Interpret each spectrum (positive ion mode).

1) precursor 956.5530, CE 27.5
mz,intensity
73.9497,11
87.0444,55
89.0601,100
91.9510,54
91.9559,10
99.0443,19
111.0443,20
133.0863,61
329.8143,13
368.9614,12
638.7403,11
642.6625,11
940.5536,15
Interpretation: Fragments with one fitting formula: 89.0601 C4H9O2+, 87.0444 C4H7O2+. It comes off at 1.6 min.

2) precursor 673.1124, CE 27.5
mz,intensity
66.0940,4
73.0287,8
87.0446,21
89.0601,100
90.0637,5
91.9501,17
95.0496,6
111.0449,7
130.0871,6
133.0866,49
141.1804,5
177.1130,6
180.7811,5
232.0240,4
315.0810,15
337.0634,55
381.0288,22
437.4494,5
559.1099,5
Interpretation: Fragments with one fitting formula: 89.0601 C4H9O2+, 87.0446 C4H7O2+, 73.0287 C3H5O2+. The spectrum may be mixed. It comes off at 1.6 min.

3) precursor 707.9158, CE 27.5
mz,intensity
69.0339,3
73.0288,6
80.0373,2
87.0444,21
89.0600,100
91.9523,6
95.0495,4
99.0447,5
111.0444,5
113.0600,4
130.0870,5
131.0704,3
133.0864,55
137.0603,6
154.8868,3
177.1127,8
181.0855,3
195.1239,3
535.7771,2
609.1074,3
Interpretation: Fragments with one fitting formula: 89.0600 C4H9O2+, 87.0444 C4H7O2+, 73.0288 C3H5O2+. It comes off at 1.6 min.

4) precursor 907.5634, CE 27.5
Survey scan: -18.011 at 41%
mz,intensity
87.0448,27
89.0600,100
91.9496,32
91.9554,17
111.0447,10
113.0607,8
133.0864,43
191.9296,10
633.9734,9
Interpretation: Fragments with one fitting formula: 89.0600 C4H9O2+, 87.0448 C4H7O2+. It comes off at 1.6 min.

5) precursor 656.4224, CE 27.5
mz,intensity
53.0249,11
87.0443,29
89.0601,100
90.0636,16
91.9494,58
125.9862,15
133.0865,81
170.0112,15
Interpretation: Fragments with one fitting formula: 89.0601 C4H9O2+, 87.0443 C4H7O2+. It comes off at 1.6 min.

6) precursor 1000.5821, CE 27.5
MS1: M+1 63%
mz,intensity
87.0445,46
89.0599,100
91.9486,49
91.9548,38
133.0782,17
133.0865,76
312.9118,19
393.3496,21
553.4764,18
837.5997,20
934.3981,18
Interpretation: Fragments with one fitting formula: 89.0599 C4H9O2+, 87.0445 C4H7O2+. It comes off at 1.6 min.

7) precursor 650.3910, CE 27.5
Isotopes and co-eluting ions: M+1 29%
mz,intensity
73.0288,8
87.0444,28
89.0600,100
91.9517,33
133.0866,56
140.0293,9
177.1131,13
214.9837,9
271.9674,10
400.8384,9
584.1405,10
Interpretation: C28H60NO15+; most likely C28H56O15 as [M+NH4]+. No structure assigned. Confidence 0.86. It comes off at 1.7 min.
Peaks: 73.0288 C3H5O2+ | 87.0444 C4H7O2+ | 89.0600 C4H9O2+ | 133.0866 C6H13O3+ | 177.1131 C8H17O4+
Possible structures (probability): COC(=O)CCOCCOCCOCCOCCOCCOCCOCCOCCOCCOCCOCCOCCO as [M+NH4]+ 0.24 | CC(=O)OCCOCCOCCOCCOCCOCCOCCOCCOCCOCCOCCOCCOCCO as [M+NH4]+ 0.09 | NOCCOCCOCCOCCOCCOCCOCCOCCOCCOCCOCCOCCOCCOCCO as [M+H]+ 0.07 | O=CCOCCOCCOCCOCCOCCOCCOCCOCCOCCOCCOCCOCCOCCO as [M+NH4]+ (in silico) 0.03 | something else 0.57

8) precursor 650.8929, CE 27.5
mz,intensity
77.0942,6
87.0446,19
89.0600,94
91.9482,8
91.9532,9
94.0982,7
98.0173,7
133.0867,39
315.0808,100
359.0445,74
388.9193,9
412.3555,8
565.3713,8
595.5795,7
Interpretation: Fragments with one fitting formula: 89.0600 C4H9O2+, 87.0446 C4H7O2+. The spectrum may be mixed. It comes off at 1.7 min.

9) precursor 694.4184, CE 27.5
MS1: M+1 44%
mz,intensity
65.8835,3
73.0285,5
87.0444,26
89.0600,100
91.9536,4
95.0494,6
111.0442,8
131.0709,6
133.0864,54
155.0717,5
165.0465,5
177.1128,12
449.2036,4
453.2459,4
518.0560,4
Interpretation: Best ion formula, uncertain: C30H64NO16+. Confidence 0.57. It comes off at 1.7 min.
Peaks: 73.0285 C3H5O2+ | 87.0444 C4H7O2+ | 89.0600 C4H9O2+ | 95.0494 C6H7O+ | 111.0442 C6H7O2+ | 131.0709 C6H11O3+ | 133.0864 C6H13O3+ | 155.0717 C8H11O3+ | 177.1128 C8H17O4+
Possible structures for C30H60O16 [M+NH4]+ (probability): OCCOCCOCCOCCOCCOCCOCCOC=COCCOCCOCCOCCOCCOCCOCCO (in silico) 0.12 | something else 0.88

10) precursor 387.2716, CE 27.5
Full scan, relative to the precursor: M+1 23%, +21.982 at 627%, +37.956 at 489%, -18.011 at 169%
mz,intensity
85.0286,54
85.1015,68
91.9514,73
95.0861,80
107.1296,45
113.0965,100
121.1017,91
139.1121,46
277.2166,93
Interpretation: The ion is C21H39O6+. This scan alone may not settle the call. Confidence 0.91. It comes off at 1.7 min.
Peaks: 85.0286 C4H5O2+ | 85.1015 C6H13+ | 95.0861 C7H11+ | 113.0965 C7H13O+ | 121.1017 C9H13+ | 139.1121 C9H15O+ | 277.2166 C18H29O2+

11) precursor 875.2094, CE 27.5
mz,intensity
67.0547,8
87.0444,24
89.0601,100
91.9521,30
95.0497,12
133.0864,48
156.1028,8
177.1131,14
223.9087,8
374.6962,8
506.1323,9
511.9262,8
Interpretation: Fragments with one fitting formula: 89.0601 C4H9O2+, 87.0444 C4H7O2+, 67.0547 C5H7+. The spectrum may be mixed. It comes off at 1.7 min.

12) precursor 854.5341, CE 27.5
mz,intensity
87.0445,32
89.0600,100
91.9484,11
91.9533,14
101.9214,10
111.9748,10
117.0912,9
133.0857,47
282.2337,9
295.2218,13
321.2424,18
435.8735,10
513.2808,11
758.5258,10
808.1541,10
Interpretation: Fragments with one fitting formula: 89.0600 C4H9O2+, 87.0445 C4H7O2+. It comes off at 1.7 min.

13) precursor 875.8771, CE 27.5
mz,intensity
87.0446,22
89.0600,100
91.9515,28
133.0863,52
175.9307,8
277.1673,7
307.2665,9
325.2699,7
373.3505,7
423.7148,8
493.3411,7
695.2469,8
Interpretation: Fragments with one fitting formula: 89.0600 C4H9O2+, 87.0446 C4H7O2+. The spectrum may be mixed. It comes off at 1.7 min.

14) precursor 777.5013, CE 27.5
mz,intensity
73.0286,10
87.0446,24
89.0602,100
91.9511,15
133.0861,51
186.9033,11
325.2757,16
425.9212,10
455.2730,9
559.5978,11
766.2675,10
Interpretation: Fragments with one fitting formula: 89.0602 C4H9O2+, 87.0446 C4H7O2+, 73.0286 C3H5O2+. It comes off at 1.7 min.

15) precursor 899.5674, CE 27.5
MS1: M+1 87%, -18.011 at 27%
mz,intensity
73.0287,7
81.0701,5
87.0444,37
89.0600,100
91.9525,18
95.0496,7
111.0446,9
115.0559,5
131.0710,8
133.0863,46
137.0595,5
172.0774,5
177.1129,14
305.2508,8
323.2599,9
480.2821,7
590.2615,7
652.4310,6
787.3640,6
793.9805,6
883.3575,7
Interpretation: Fragments with one fitting formula: 115.0559 C9H7+, 89.0600 C4H9O2+, 87.0444 C4H7O2+, 81.0701 C6H9+, 73.0287 C3H5O2+. It comes off at 1.8 min.

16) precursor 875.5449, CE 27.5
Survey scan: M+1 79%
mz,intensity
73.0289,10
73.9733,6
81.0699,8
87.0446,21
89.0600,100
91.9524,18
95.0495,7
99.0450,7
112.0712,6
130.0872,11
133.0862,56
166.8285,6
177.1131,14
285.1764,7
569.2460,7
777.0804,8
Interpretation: Fragments with one fitting formula: 89.0600 C4H9O2+, 87.0446 C4H7O2+, 81.0699 C6H9+, 73.0289 C3H5O2+. It comes off at 1.8 min.

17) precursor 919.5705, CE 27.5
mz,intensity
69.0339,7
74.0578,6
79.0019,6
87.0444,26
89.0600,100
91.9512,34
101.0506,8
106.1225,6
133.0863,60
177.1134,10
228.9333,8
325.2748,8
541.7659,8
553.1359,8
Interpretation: Fragments with one fitting formula: 89.0600 C4H9O2+, 87.0444 C4H7O2+. The spectrum may be mixed. It comes off at 1.8 min.

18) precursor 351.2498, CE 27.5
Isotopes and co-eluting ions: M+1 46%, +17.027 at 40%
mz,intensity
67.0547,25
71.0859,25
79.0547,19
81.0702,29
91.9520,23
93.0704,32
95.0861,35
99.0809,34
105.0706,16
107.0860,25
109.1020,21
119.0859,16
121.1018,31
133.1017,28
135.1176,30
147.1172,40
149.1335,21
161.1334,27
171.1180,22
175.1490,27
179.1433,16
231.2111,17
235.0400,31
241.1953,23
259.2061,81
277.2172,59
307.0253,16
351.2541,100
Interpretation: Tentatively the lipid MG 18:3;O (C21H36O5, [M+H-H2O]+). Confidence 0.62. It comes off at 1.8 min.
Peaks: 67.0547 C5H7+ | 71.0859 C5H11+ | 79.0547 C6H7+ | 81.0702 C6H9+ | 93.0704 C7H9+ | 95.0861 C7H11+ | 99.0809 C6H11O+ | 105.0706 C8H9+ | 107.0860 C8H11+ | 109.1020 C8H13+ | 119.0859 C9H11+ | 121.1018 C9H13+ | 133.1017 C10H13+ | 135.1176 C10H15+ | 147.1172 C11H15+ | 149.1335 C11H17+ | 161.1334 C12H17+ | 171.1180 C13H15+ | 175.1490 C13H19+ | 179.1433 C12H19O+ | 231.2111 C17H27+ | 241.1953 C18H25+ | 259.2061 C18H27O+ | 277.2172 C18H29O2+ | 351.2541 precursor

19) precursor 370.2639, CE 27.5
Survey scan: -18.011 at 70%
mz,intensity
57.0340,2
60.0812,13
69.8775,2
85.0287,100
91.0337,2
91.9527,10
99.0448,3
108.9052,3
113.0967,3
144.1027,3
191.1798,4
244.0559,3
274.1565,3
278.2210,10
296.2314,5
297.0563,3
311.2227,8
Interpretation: Fragments with one fitting formula: 85.0287 C4H5O2+, 60.0812 C3H10N+. It comes off at 1.8 min.

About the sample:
Organism: Mus musculus
Mass spectrometer: Thermo Q Exactive Orbitrap
Study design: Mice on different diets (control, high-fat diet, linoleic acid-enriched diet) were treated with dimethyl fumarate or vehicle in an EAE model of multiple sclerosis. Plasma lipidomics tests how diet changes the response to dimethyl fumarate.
Sample: material: blood plasma; treatment: vehicle; medium: control diet; chromatography: Reversed phase; Thermo Acclaim C30 (150 x 2.1mm,3um); diet: ctrl
Title: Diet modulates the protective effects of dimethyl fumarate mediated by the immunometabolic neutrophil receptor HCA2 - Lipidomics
